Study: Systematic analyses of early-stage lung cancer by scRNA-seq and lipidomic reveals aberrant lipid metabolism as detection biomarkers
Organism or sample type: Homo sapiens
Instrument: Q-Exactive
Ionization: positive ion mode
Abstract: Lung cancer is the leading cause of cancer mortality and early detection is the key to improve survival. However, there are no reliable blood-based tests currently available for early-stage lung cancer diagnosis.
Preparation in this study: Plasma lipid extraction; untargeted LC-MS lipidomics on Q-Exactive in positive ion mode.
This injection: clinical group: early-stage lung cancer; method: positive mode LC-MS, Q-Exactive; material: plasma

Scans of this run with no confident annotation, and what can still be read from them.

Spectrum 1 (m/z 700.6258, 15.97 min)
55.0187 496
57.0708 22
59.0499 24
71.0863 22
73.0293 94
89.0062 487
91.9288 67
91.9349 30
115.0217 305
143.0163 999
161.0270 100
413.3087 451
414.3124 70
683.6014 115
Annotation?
Best ion formula, uncertain: C42H86NO4S+.
Structure candidates for C42H82O4S [M+NH4]+, most likely first: CC(C)CCCCCCCCCCCCCCCOC(=O)CCSCCC(=O)OCCCCCCCCCCCCCCCC(C)C (20%) | octadecyl 3-(3-octadecoxy-3-oxopropyl)sulfanylpropanoate, CCCCCCCCCCCCCCCCCCOC(=O)CCSCCC(=O)OCCCCCCCCCCCCCCCCCC (11%) | CCCCCCCCC(CCCCCCCC)COC(=O)CCSCCC(=O)OCC(CCCCCCCC)CCCCCCCC (7%) | not listed (62%)
Peaks: 55.0187 C3H3O+ | 73.0293 C3H5O2+ | 89.0062 C3H5OS+ | 115.0217 C5H7OS+ | 143.0163 C6H7O2S+ | 161.0270 C6H9O3S+ | 683.6014 C42H83O4S+ loss of NH3

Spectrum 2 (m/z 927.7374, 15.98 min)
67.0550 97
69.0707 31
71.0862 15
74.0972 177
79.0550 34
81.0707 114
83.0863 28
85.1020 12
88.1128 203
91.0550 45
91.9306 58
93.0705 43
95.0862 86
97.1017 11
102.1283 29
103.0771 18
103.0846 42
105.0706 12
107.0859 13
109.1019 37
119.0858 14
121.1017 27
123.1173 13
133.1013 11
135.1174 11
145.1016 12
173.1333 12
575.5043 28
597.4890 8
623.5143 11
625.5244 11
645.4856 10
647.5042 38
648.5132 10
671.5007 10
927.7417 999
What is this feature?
Best ion formula, uncertain: C59H100NaO6+.
Peaks: 67.0550 C5H7+ | 69.0707 C5H9+ | 71.0862 C5H11+ | 79.0550 C6H7+ | 81.0707 C6H9+ | 83.0863 C6H11+ | 85.1020 C6H13+ | 91.0550 C7H7+ | 93.0705 C7H9+ | 95.0862 C7H11+ | 97.1017 C7H13+ | 103.0771 C5H11O2+ | 105.0706 C8H9+ | 107.0859 C8H11+ | 109.1019 C8H13+ | 119.0858 C9H11+ | 121.1017 C9H13+ | 123.1173 C9H15+ | 133.1013 C10H13+ | 135.1174 C10H15+ | 145.1016 C11H13+ | 173.1333 C13H17+ | 623.5143 C43H68NaO+ | 671.5007 C43H68NaO4+ | 927.7417 C59H100NaO6+ precursor

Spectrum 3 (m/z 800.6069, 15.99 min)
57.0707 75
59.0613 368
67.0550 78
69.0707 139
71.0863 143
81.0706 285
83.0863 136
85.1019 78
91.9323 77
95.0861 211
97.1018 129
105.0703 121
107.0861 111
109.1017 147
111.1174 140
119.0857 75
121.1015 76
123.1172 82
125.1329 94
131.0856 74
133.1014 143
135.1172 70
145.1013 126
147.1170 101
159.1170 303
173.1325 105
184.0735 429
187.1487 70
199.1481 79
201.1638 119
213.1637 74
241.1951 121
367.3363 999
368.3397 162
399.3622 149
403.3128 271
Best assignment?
By mass alone: 135.1172 C10H15+, 125.1329 C9H17+, 123.1172 C9H15+, 121.1015 C9H13+, 111.1174 C8H15+, 109.1017 C8H13+, 107.0861 C8H11+, 105.0703 C8H9+, 97.1018 C7H13+, 95.0861 C7H11+, 85.1019 C6H13+, 83.0863 C6H11+, 81.0706 C6H9+, 71.0863 C5H11+, 69.0707 C5H9+, 67.0550 C5H7+, 59.0613 C2H7N2+, 57.0707 C4H9+.

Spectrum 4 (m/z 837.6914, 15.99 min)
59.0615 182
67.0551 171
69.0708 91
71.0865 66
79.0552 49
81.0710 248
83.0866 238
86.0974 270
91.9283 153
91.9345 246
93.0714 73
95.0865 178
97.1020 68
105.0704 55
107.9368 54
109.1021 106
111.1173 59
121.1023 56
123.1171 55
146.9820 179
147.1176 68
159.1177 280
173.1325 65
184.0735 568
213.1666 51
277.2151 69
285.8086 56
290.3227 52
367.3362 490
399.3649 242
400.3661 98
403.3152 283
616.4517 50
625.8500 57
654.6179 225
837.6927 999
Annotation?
By mass alone: 159.1177 C12H15+, 147.1176 C11H15+, 123.1171 C9H15+, 121.1023 C9H13+, 111.1173 C8H15+, 109.1021 C8H13+, 105.0704 C8H9+, 97.1020 C7H13+, 95.0865 C7H11+, 93.0714 C7H9+, 86.0974 C5H12N+, 83.0866 C6H11+, 81.0710 C6H9+, 79.0552 C6H7+, 71.0865 C5H11+, 69.0708 C5H9+, 67.0551 C5H7+, 59.0615 C2H7N2+.

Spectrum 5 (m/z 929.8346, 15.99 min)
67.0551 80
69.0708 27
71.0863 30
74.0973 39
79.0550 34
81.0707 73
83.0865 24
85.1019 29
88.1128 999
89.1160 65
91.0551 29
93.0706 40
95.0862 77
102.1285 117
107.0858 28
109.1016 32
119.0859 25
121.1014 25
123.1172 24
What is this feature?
By mass alone: 102.1285 C6H16N+, 95.0862 C7H11+, 88.1128 C5H14N+, 81.0707 C6H9+, 67.0551 C5H7+.

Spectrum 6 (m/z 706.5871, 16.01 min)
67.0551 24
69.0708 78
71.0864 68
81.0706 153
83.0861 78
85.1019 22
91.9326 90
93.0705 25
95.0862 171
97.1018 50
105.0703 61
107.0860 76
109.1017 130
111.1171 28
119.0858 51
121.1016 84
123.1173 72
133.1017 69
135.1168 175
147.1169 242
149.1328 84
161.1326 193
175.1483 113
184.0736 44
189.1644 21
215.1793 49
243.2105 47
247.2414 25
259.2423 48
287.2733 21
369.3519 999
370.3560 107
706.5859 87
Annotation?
By mass alone: 133.1017 C10H13+, 123.1173 C9H15+, 121.1016 C9H13+, 109.1017 C8H13+, 107.0860 C8H11+, 105.0703 C8H9+, 95.0862 C7H11+, 83.0861 C6H11+, 81.0706 C6H9+, 71.0864 C5H11+, 69.0708 C5H9+.

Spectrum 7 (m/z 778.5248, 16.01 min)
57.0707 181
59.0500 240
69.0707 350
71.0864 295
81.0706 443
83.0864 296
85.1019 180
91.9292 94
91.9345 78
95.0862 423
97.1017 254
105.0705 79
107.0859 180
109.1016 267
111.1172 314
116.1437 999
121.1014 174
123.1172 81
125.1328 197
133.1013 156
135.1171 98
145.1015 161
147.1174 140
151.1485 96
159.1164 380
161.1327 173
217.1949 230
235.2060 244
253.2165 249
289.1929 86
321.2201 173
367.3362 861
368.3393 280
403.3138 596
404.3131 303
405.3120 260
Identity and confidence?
By mass alone: 147.1174 C11H15+, 125.1328 C9H17+, 123.1172 C9H15+, 116.1437 C7H18N+, 111.1172 C8H15+, 109.1016 C8H13+, 107.0859 C8H11+, 105.0705 C8H9+, 97.1017 C7H13+, 95.0862 C7H11+, 85.1019 C6H13+, 83.0864 C6H11+, 81.0706 C6H9+, 71.0864 C5H11+, 69.0707 C5H9+, 59.0500 C3H7O+, 57.0707 C4H9+.

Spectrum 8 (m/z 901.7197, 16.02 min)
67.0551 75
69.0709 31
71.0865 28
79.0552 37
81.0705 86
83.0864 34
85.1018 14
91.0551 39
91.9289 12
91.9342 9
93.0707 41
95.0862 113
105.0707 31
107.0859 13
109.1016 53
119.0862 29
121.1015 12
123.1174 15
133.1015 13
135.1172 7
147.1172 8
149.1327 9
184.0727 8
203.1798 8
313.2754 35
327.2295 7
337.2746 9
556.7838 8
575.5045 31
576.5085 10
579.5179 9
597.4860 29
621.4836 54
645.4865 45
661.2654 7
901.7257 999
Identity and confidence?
Best ion formula, uncertain: C57H98NaO6+.
Peaks: 67.0551 C5H7+ | 69.0709 C5H9+ | 71.0865 C5H11+ | 79.0552 C6H7+ | 81.0705 C6H9+ | 83.0864 C6H11+ | 85.1018 C6H13+ | 91.0551 C7H7+ | 93.0707 C7H9+ | 95.0862 C7H11+ | 105.0707 C8H9+ | 107.0859 C8H11+ | 109.1016 C8H13+ | 119.0862 C9H11+ | 121.1015 C9H13+ | 123.1174 C9H15+ | 133.1015 C10H13+ | 135.1172 C10H15+ | 147.1172 C11H15+ | 149.1327 C11H17+ | 203.1798 C15H23+ | 313.2754 C19H37O3+ | 327.2295 C20H32NaO2+ | 621.4836 C39H66NaO4+ | 645.4865 C41H66NaO4+ | 901.7257 C57H98NaO6+ precursor
